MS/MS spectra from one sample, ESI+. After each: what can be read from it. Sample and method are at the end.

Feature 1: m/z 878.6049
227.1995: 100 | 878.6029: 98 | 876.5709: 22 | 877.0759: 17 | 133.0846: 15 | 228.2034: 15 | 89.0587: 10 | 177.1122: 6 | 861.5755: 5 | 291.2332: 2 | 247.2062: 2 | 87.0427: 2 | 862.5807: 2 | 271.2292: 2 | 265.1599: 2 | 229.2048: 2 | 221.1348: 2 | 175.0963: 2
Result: [M+NH4]+ of C42H84O17; probably CCCCCCCCCCCC(=O)OCCOCCOCCOCCOCCOCCOCCOCCOCCOCCOCCOCCOCCOCCOCCO or a near isomer. Likely class: Fatty Acyls. Estimated probability 0.74. tR 371 s.
Candidates for C42H84O17 [M+NH4]+, with the chance of each: CCCCCCCCCCCC(=O)OCCOCCOCCOCCOCCOCCOCCOCCOCCOCCOCCOCCOCCOCCOCCO 0.74; none of these 0.26
Peaks: 878.6029 C42H88NO17+ precursor; 861.5755 C42H85O17+; 227.1995 C14H27O2+; 89.0587 C4H9O2+

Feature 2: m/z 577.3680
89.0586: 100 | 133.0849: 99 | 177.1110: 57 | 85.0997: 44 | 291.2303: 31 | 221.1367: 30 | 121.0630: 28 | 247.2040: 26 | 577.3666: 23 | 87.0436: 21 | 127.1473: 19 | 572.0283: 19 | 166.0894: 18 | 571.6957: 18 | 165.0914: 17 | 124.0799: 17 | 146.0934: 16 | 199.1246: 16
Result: Low-mass fragments fit 165.0914 C10H13O2+, 127.1473 C9H19+, 89.0586 C4H9O2+, 87.0436 C4H7O2+. tR 370 s.

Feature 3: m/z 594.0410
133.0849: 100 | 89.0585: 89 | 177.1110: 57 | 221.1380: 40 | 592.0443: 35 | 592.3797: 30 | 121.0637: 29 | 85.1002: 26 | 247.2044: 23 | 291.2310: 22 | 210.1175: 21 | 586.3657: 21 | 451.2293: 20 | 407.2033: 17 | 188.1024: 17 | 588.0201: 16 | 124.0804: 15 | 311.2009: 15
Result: Low-mass fragments fit 89.0585 C4H9O2+, 85.1002 C6H13+. tR 369 s.

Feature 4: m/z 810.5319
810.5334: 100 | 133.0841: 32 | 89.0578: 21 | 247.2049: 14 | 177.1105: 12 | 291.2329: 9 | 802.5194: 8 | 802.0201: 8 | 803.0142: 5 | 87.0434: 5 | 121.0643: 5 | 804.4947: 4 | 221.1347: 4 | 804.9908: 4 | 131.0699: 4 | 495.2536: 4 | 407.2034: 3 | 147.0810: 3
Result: Low-mass fragments fit 87.0434 C4H7O2+. tR 370 s.

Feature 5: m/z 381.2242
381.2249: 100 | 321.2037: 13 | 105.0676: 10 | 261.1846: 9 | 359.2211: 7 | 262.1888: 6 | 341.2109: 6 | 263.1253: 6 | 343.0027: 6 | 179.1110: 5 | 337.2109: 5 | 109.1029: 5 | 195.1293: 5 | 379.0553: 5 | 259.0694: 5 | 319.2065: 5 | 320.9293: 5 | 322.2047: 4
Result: Tentative composition C19H34NaO6+. A better scan would help confirm this. tR 365 s.

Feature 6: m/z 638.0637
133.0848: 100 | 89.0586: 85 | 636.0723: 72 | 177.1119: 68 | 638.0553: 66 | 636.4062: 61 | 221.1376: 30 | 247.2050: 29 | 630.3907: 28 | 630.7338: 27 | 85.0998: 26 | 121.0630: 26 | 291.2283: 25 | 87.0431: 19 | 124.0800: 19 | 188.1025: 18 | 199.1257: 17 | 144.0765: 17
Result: Low-mass fragments fit 89.0586 C4H9O2+, 87.0431 C4H7O2+. tR 369 s.

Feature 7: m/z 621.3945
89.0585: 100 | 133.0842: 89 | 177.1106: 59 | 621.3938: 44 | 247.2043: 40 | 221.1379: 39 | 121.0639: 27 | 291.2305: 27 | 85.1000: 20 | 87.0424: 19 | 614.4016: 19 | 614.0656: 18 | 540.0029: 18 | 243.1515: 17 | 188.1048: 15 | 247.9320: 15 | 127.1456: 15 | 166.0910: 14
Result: Low-mass fragments fit 89.0585 C4H9O2+, 85.1000 C6H13+. tR 370 s.

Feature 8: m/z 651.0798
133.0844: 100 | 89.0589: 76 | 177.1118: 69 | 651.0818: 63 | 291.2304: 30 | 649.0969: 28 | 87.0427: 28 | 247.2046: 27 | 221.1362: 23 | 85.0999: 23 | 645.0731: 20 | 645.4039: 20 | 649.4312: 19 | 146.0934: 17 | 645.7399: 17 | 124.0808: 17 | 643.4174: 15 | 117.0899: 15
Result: Low-mass fragments fit 89.0589 C4H9O2+. tR 368 s.

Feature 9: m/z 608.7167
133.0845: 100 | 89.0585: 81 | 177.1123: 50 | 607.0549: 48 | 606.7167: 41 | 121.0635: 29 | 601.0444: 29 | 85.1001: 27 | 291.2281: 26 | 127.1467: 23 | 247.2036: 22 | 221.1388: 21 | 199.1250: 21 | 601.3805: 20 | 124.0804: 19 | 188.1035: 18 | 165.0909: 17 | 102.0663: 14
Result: Low-mass fragments fit 85.1001 C6H13+. tR 369 s.

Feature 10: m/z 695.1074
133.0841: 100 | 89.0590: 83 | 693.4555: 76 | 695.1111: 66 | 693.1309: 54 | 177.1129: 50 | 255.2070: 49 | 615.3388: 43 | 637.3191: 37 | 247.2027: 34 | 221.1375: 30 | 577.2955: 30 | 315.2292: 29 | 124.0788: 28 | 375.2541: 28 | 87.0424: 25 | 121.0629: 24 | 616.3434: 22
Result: Low-mass fragments fit 89.0590 C4H9O2+. tR 367 s.

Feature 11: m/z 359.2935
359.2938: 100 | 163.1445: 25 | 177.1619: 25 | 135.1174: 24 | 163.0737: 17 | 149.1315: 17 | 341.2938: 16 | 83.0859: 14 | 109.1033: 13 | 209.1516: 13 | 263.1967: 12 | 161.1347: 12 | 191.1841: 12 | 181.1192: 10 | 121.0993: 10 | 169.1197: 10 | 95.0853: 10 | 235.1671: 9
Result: The ion is C24H39O2+. A better scan would help confirm this. tR 367 s.

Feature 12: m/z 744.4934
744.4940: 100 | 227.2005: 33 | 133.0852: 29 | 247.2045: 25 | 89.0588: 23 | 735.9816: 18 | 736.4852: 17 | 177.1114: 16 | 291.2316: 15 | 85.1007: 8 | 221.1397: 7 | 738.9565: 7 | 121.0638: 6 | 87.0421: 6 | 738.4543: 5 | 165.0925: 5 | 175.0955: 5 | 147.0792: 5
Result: Low-mass fragments fit 89.0588 C4H9O2+, 85.1007 C6H13+. tR 371 s.

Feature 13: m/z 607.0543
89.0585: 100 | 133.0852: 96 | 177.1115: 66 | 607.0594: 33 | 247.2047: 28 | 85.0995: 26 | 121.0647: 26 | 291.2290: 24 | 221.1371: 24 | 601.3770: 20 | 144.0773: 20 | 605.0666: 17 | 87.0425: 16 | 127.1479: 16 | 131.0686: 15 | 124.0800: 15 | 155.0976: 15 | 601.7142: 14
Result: Low-mass fragments fit 127.1479 C9H19+, 89.0585 C4H9O2+. tR 369 s.

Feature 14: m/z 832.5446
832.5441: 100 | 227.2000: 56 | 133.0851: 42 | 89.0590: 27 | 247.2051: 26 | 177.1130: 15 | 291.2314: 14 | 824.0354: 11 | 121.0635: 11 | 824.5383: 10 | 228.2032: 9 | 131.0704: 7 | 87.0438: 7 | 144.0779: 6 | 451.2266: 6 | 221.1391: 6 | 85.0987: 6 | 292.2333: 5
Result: Low-mass fragments fit 131.0704 C6H11O3+, 89.0590 C4H9O2+, 87.0438 C4H7O2+. tR 371 s.

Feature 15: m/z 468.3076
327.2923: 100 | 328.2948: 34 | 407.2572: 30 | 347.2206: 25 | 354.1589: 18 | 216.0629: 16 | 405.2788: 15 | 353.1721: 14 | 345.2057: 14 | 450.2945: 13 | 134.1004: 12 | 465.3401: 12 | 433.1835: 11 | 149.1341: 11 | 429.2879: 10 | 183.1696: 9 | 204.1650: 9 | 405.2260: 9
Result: The ion is C22H47NO7P+. tR 364 s.

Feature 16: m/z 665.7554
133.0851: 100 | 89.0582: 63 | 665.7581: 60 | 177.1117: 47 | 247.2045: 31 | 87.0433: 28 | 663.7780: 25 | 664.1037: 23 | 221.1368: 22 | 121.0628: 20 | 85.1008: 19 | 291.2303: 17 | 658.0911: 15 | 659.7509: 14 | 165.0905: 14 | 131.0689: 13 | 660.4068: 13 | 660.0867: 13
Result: Low-mass fragments fit 87.0433 C4H7O2+, 85.1008 C6H13+. tR 368 s.

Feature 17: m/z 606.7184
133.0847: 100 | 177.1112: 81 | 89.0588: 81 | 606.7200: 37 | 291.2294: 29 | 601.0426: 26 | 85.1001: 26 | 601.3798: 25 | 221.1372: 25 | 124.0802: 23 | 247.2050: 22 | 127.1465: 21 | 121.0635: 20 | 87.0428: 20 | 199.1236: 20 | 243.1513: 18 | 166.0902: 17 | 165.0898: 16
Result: Low-mass fragments fit 89.0588 C4H9O2+, 85.1001 C6H13+. tR 368 s.

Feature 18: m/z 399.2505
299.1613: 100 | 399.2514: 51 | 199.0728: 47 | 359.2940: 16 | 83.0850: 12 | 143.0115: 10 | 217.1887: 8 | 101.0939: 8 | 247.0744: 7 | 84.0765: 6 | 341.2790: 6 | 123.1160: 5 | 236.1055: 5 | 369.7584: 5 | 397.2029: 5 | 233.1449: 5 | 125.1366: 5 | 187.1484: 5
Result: Tentatively Tri(butoxyethyl)phosphate, CCCCOCCOP(=O)(OCCOCCCC)OCCOCCCC (C18H39O7P, [M+H]+). Likely class: Organic phosphoric acids and derivatives. Estimated probability 0.57. tR 367 s.
Candidates for C18H39O7P [M+H]+, with the chance of each: Tri(butoxyethyl)phosphate, CCCCOCCOP(=O)(OCCOCCCC)OCCOCCCC 0.71; tris[1-(2-methylpropoxy)ethyl] phosphate, CC(C)COC(C)OP(=O)(OC(C)OCC(C)C)OC(C)OCC(C)C 0.06; none of these 0.23
Peaks: 399.2514 C18H40O7P+ precursor; 299.1613 C12H28O6P+; 199.0728 C6H16O5P+; 187.1484 C14H19+; 123.1160 C9H15+; 83.0850 C6H11+

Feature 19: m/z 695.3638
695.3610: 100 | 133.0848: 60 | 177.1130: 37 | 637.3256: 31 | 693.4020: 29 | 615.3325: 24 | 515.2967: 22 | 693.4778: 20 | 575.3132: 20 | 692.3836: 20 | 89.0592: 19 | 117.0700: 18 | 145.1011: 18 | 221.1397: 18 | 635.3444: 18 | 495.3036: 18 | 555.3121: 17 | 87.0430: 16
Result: Tentative composition C36H55O13+. tR 362 s.

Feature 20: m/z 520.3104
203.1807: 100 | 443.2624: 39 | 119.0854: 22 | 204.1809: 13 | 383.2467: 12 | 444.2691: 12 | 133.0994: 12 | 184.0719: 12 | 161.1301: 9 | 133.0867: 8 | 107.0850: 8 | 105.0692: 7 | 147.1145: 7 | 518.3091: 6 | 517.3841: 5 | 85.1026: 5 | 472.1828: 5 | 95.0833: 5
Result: The ion is C25H46NO10+. A better scan would help confirm this. tR 364 s.

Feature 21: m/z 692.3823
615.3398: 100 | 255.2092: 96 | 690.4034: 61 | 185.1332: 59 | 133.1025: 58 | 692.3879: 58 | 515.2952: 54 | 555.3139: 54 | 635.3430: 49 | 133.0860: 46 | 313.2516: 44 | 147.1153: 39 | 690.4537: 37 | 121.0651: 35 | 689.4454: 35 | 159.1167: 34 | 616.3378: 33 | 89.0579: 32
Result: Tentative composition C33H58NO14+. A better scan would help confirm this. Estimated probability 0.78. tR 363 s.
Peaks: 692.3879 C33H58NO14+ precursor; 615.3398 C31H51O12+; 555.3139 C29H47O10+; 313.2516 C22H33O+; 255.2092 C19H27+; 185.1332 C14H17+; 159.1167 C12H15+; 133.0860 C6H13O3+; 121.0651 C8H9O+

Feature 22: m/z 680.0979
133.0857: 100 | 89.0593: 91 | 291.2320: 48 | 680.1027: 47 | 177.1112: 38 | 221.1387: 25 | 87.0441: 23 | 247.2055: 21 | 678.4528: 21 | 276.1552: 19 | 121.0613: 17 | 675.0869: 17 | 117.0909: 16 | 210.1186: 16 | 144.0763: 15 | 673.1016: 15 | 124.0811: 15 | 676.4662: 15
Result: Low-mass fragments fit 89.0593 C4H9O2+, 87.0441 C4H7O2+. tR 366 s.

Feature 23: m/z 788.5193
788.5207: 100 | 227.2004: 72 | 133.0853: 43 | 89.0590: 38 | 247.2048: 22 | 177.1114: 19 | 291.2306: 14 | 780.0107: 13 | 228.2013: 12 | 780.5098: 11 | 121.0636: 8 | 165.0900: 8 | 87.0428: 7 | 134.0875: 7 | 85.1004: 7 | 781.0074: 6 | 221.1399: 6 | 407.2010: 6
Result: Low-mass fragments fit 89.0590 C4H9O2+, 85.1004 C6H13+. tR 371 s.

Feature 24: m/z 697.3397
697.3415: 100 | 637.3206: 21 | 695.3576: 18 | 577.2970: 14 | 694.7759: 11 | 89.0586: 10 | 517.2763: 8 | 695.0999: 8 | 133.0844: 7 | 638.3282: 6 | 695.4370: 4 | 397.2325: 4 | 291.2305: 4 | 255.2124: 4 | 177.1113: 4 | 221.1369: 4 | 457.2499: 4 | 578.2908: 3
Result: Tentative composition C33H54NaO14+. A better scan would help confirm this. Estimated probability 0.81. tR 365 s.
Peaks: 697.3415 C33H54NaO14+ precursor; 517.2763 C27H42NaO8+; 397.2325 C23H34NaO4+; 221.1369 C10H21O5+; 89.0586 C4H9O2+

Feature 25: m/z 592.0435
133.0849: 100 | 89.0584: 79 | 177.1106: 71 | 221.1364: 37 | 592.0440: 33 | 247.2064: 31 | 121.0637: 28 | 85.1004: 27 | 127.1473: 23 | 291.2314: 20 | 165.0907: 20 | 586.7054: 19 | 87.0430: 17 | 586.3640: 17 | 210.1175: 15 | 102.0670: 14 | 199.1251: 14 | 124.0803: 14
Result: Low-mass fragments fit 127.1473 C9H19+, 87.0430 C4H7O2+, 85.1004 C6H13+. tR 369 s.

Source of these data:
Sample origin: Homo sapiens
MS platform: maXis
Preparation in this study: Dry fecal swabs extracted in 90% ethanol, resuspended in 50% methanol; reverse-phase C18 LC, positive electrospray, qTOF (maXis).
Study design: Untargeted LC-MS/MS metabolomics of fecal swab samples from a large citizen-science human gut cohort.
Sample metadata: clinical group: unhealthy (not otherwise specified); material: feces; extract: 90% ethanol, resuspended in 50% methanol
Data set: AmericanGut3K dataset
